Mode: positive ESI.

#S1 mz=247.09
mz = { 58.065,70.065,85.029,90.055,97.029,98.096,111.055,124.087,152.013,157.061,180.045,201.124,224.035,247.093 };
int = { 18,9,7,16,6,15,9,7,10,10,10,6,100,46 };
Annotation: Fragments with one fitting formula: 124.087 C6H10N3+, 111.055 C5H7N2O+, 90.055 C3H8NO2+, 70.065 C4H8N+, 58.065 C3H8N+. tR 9.5 min.

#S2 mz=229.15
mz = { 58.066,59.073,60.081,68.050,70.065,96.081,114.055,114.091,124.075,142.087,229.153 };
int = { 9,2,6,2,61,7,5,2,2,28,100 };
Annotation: Fragments with one fitting formula: 96.081 C6H10N+, 70.065 C4H8N+, 60.081 C3H10N+, 58.066 C3H8N+. Commonly read as 70.065 (proline immonium), though other structures fit. tR 9.6 min.

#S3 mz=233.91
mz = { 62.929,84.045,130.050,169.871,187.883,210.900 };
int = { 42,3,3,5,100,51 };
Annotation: Reads as inorganic or metal-containing ion. (p = 0.80). tR 9.6 min.

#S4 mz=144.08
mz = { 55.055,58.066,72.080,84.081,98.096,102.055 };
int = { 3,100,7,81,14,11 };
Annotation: No confident match or formula. tR 9.5 min.

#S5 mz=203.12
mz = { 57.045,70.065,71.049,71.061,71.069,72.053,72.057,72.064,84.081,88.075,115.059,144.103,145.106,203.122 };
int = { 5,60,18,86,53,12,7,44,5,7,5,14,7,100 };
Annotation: Fragments with one fitting formula: 88.075 C4H10NO+, 84.081 C5H10N+, 71.061 C3H7N2+, 71.049 C4H7O+, 70.065 C4H8N+, 57.045 C2H5N2+. Commonly read as 70.065 (proline immonium), though other structures fit. tR 9.6 min.

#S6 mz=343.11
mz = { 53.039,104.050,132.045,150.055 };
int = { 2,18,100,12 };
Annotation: Fragments with one fitting formula: 150.055 C8H8NO2+, 104.050 C7H6N+. tR 9.6 min.

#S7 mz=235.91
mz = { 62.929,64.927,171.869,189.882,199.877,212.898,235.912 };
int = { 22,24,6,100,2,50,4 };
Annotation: Reads as inorganic or metal-containing ion. (p = 0.80). tR 9.6 min.

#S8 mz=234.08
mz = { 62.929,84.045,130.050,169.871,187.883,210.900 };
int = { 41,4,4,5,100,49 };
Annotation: Reads as inorganic or metal-containing ion. (p = 0.80). tR 9.6 min.

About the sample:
Organism or sample type: Homo sapiens
MS platform: Q Exactive
Study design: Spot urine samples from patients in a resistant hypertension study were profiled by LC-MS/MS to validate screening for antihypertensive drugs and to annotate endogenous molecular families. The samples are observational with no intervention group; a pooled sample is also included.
Clinical group: resistant hypertension patients
Material: urine
Method: pHILIC, Q Exactive, positive mode MS/MS
Smoking: NonSmoker
Extract: chloroform/methanol/water (1:3:1)
Dataset: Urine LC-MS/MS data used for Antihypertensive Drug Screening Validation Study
